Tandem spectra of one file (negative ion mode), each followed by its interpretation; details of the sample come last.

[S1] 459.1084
161.023   26; 174.031   26
187.003   11; 189.019   10
262.063   9 C17H10O3-•; 277.050   9 C17H9O4- (C9H10O4 lost)
290.058   15 C18H10O4-•; 305.045   9
317.044   10; 318.053   13
334.048   14; 344.032   22
362.043   31; 459.108   100 C26H19O8- precursor
-> Best ion formula, uncertain: C26H19O8-. CE 27.5.

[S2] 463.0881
59.012   21; 153.018   13
165.018   20; 243.029   15 C13H7O5-
271.025   62; 285.040   25 C15H9O6- (C6H10O6 lost)
287.020   58; 300.028   17 C15H8O7-•
313.035   37 C16H9O7- (C5H10O5 lost); 315.015   93
316.021   21; 330.038   100 C16H10O8-•
331.045   76 C16H11O8- (C5H8O4 lost); 463.090   99 C21H19O12- precursor
-> Tentatively COc1cc(-c2oc3cc(O)cc(O)c3c(=O)c2OC2OC(CO)C(O)C2O)cc(O)c1O or a related isomer (C21H20O12, [M-H]-). Likely class: Flavonoids. CE 27.5.

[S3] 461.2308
78.958   9; 110.984   8
161.023   3; 185.021   6
195.138   9 C12H19O2-; 223.133   8 C13H19O3-
271.024   3; 275.201   5 C18H27O2- (C4H11O6P lost)
293.212   100 C18H29O3- (C4H9O5P lost); 294.215   9
299.019   3; 314.043   3
315.050   3; 461.231   19 C22H38O8P- precursor
-> C22H38O8P-; most likely C22H39O8P as [M-H]-. No structure assigned. Likely class: Glycerophospholipids. CE 27.5.
Candidates for C22H39O8P [M-H]-, with the chance of each: CCC=CCC1OC1CC=CCCCCCCCC(=O)OCC(O)COP(=O)(O)OC (in silico) (0.15); CCCCCC(=O)C=CC=CCCCCCCCC(=O)OCC(O)COP(=O)(O)OC (in silico) (0.07); none of these (0.78)

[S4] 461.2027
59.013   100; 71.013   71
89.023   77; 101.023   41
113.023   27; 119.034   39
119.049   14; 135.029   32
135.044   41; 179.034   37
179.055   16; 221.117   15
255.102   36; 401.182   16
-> Best ion formula, uncertain: C21H33O11-. This spectrum alone may not be enough to confirm it. CE 27.5.

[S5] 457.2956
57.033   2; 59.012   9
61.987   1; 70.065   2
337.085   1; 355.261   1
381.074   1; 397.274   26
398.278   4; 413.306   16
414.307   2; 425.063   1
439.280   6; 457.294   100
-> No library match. Formula: undetermined. Precursor loses CO2 to 413.306, C2H4O2 to 397.274. CE 27.5.

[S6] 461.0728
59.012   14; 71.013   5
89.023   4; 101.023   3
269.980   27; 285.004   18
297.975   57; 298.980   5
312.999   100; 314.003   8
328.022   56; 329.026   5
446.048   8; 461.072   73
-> Tentatively COc1c(O)cc2c(=O)oc3c(OC)c(OC4OCC(O)C(O)C4O)cc4c(=O)oc1c2c34 or a related isomer (C21H18O12, [M-H]-). Likely class: Tannins. CE 27.5.
Candidates for C21H18O12 [M-H]-, with the chance of each: COc1c(O)cc2c(=O)oc3c(OC)c(OC4OCC(O)C(O)C4O)cc4c(=O)oc1c2c34 (0.10); COc1cc2c(=O)oc3c(OC)c(OC4OC(CO)C(O)C4O)cc4c(=O)oc(c1O)c2c34 (0.03); none of these (0.87)

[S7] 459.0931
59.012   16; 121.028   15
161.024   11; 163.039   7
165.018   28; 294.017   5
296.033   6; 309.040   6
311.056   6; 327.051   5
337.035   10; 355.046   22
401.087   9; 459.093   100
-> The ion is C22H19O11-. CE 27.5.

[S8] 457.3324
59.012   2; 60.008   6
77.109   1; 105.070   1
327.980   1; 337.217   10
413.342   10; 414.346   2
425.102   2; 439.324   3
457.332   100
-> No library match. Formula: undetermined. Precursor loses H2O to 439.324, CO2 to 413.342. CE 27.5.

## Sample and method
Source given for the study: Carya illinoinensis
Mass spectrometer: Q Exactive
Dataset: Reference metabolome of Carya illinoinensis, several tissues, redundant spectra removed
